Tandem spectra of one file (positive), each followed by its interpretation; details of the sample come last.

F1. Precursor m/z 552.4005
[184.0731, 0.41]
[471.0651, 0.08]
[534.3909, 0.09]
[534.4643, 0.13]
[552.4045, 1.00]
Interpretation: Likely the lipid LPC 20:0 (C28H58NO7P, [M+H]+). Estimated probability 0.78. Retention 3.2 min.
Assigned peaks: 184.0731: C5H15NO4P+ | 534.3909: C28H57NO6P+ loss of H2O | 552.4045: precursor

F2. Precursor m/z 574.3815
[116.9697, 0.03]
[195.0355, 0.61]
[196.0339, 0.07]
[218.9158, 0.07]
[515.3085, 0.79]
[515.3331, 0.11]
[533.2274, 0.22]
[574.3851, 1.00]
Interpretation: Ion formula probably C28H58NNaO7P+. Estimated probability 0.75. Retention 3.4 min.
Assigned peaks: 196.0339: C3H12NNaO5P+ | 515.3085: C25H49NaO7P+ loss of C3H9N | 574.3851: precursor

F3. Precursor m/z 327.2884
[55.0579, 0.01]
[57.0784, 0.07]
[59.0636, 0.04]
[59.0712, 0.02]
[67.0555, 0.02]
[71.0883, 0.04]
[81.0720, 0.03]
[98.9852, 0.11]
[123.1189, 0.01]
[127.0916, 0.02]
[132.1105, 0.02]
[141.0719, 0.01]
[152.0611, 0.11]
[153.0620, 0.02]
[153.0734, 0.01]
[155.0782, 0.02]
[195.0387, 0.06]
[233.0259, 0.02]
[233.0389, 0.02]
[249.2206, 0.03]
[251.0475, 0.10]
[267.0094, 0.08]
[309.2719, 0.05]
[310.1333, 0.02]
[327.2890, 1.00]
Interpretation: Ion formula probably C20H39O3+. The call may need more than this one scan. Retention 3.1 min.

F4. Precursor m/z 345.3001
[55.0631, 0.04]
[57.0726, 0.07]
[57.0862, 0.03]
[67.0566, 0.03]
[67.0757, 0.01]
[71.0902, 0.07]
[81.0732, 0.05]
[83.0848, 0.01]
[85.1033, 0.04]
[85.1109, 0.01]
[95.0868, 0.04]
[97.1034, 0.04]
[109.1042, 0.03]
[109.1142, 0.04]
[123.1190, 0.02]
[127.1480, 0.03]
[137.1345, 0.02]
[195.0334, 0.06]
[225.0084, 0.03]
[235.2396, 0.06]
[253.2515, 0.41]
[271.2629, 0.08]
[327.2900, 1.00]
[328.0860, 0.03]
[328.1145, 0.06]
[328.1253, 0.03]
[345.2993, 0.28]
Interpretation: Tentatively the lipid MG 17:0 (C20H40O4, [M+H]+). A better scan would help confirm this. Estimated probability 0.67. Retention 3.1 min.
Assigned peaks: 253.2515: C17H33O+ loss of C3H8O3 | 271.2629: C17H35O2+ loss of C3H6O2 | 327.2900: C20H39O3+ loss of H2O | 345.2993: precursor

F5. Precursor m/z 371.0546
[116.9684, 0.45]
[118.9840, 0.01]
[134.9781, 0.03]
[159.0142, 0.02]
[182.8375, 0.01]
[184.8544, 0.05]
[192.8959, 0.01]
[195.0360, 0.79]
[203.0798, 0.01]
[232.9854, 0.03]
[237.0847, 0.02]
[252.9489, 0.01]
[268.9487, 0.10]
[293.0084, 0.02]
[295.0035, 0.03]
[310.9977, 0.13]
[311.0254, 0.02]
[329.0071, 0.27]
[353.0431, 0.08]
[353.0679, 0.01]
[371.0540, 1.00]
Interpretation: Likely metal adduct ion. Estimated probability 0.78. Retention 3.4 min.

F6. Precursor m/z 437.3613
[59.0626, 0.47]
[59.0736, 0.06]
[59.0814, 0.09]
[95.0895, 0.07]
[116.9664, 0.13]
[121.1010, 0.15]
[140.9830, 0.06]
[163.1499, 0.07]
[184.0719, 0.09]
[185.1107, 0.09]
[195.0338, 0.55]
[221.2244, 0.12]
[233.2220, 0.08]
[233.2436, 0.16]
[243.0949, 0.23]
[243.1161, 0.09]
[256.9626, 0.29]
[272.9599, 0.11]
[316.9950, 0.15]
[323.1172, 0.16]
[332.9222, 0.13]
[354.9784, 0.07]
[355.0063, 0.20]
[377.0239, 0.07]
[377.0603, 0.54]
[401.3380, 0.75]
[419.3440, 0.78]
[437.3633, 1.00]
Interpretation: Ion formula probably C27H49O4+. Retention 3.6 min.

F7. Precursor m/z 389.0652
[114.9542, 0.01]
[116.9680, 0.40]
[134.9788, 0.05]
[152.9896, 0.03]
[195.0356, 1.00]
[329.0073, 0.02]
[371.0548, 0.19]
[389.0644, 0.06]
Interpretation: The ion at 195.0356 would be the monomer if this is a proton-bound dimer. Mass differences fit H2O to 371.0548. Retention 3.4 min.

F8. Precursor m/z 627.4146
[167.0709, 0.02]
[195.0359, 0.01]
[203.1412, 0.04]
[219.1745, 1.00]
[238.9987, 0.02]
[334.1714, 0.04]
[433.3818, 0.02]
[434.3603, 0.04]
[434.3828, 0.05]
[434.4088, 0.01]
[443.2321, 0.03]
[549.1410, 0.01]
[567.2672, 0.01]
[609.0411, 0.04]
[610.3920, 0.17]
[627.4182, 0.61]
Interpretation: Mass differences fit NH3 to 610.3920. Candidate ion formulas, none certain: C32H59N4O6S+ 0.14. Retention 3.1 min.

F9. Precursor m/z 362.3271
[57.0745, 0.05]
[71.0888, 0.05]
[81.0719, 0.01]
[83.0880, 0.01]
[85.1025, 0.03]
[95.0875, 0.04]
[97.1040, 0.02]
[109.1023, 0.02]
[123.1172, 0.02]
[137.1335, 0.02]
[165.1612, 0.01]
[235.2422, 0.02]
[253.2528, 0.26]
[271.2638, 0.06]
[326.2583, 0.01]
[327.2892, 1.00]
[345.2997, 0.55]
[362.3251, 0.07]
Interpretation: Likely the lipid MG 17:0 (C20H40O4, [M+NH4]+). Estimated probability 0.83. Retention 3.2 min.
Assigned peaks: 253.2528: C17H33O+ | 271.2638: C17H35O2+ loss of C3H9NO2 | 327.2892: C20H39O3+ loss of H2O + NH3 | 345.2997: C20H41O4+ loss of NH3 | 362.3251: precursor

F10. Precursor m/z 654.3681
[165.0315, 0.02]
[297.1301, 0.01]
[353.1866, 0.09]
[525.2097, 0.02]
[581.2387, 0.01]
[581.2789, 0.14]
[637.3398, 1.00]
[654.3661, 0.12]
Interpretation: No confident match or formula. Retention 3.4 min.

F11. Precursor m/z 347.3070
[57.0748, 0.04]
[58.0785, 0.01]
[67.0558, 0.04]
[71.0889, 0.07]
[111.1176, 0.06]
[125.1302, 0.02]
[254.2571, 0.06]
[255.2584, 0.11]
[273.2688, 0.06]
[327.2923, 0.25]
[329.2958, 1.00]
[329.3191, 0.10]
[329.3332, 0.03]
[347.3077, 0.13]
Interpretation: Mass differences fit H2O to 329.2958. Fragments with one fitting formula: 111.1176 C8H15+. Candidate ion formulas, none certain: C22H39N2O+ 0.46; C20H44O2P+ 0.13. Retention 3.2 min.

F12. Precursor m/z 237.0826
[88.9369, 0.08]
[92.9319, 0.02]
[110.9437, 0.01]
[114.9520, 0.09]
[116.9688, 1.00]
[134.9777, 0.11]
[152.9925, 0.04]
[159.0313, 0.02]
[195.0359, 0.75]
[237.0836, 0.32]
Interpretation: Likely calcium adduct ion: CaC8H21O3S+. Estimated probability 0.93. Retention 3.4 min.

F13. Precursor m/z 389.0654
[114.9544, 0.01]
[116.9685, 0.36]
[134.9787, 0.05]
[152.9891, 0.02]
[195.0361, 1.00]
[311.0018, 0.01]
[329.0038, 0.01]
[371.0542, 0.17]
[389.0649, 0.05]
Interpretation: The ion at 195.0361 would be the monomer if this is a proton-bound dimer. Mass differences fit H2O to 371.0542. Retention 3.0 min.

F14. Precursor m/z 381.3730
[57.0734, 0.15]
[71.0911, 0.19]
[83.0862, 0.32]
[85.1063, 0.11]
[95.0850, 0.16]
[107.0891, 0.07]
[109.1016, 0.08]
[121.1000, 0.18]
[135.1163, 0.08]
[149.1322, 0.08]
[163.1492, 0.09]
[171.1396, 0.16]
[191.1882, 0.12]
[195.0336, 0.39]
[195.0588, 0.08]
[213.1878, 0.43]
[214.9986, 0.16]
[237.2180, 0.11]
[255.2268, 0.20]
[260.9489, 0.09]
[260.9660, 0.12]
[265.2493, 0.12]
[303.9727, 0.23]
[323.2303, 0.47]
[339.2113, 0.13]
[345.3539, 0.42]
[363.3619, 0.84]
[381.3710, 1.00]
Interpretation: Tentatively the lipid FA 25:1 (C25H48O2, [M+H]+). Retention 3.3 min.

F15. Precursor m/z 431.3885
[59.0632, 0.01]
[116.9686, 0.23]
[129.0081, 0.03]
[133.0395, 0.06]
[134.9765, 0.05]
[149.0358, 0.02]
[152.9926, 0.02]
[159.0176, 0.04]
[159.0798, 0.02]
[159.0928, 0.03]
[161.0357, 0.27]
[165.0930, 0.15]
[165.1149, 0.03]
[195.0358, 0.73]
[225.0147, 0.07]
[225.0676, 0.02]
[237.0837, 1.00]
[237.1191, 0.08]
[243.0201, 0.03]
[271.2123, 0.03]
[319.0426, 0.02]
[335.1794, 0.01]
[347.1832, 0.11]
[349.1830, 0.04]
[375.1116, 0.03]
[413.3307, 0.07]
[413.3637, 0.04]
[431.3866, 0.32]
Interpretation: Ion formula probably C29H51O2+. Much of the strong signal is not assigned to this ion. Retention 3.3 min.

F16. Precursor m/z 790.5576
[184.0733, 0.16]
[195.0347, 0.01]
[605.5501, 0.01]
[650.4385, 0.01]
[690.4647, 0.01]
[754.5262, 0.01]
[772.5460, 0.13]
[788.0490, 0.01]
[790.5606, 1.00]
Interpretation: Ion formula probably C42H81NO10P+. Estimated probability 0.90. Retention 3.6 min.
Assigned peaks: 184.0733: C5H15NO4P+ | 650.4385: C33H65NO9P+ | 772.5460: C42H79NO9P+ loss of H2O | 790.5606: precursor

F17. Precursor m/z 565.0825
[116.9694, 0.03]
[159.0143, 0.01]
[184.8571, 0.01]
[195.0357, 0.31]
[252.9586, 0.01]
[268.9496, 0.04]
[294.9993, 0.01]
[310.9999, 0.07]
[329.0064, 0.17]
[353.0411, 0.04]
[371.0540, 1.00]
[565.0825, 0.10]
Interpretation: Candidate ion formulas, none certain: C16H27N2O16P2+ 0.27. Retention 3.4 min.

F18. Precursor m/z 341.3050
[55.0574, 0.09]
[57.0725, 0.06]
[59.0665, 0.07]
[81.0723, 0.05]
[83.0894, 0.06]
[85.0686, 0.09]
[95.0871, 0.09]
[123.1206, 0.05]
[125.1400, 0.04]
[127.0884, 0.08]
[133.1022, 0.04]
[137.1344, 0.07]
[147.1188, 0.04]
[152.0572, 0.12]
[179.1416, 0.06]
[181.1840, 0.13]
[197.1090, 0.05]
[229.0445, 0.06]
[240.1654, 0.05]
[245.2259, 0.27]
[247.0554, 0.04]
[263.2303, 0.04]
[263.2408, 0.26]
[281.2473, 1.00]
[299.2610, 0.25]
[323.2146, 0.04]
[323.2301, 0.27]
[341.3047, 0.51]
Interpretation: Ion formula probably C21H41O3+. A better scan would help confirm this. Estimated probability 0.87. Retention 3.1 min.
Assigned peaks: 245.2259: C18H29+ loss of C3H12O3 | 281.2473: C18H33O2+ loss of C3H8O | 341.3047: precursor
Candidates, with the chance of each: propan-2-yl 8-(3-octyloxiran-2-yl)octanoate, CCCCCCCCC1OC1CCCCCCCC(=O)OC(C)C as [M+H]+, p=5% | propan-2-yl 2-pentadecan-2-yloxirane-2-carboxylate, CCCCCCCCCCCCCC(C)C1(C(=O)OC(C)C)CO1 as [M+H]+, p=3% | CC(COCCOC(C)C)CC(=O)CC1CC(C)(C)CC(C)(C)C1 as [M+H]+, p=3% | propyl 9,10-dihydroxyoctadecanoate, CCCCCCCCC(O)C(O)CCCCCCCC(=O)OCCC as [M+H-H2O]+, p=3% | not listed, p=86%

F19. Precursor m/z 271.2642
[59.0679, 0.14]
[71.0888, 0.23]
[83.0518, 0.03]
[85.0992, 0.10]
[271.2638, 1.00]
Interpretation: Ion formula probably C17H35O2+. Retention 3.2 min.

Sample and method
Species named by the depositors: Homo sapiens/Rattus norvegicus
Run details: method: QTOF positive mode
Project: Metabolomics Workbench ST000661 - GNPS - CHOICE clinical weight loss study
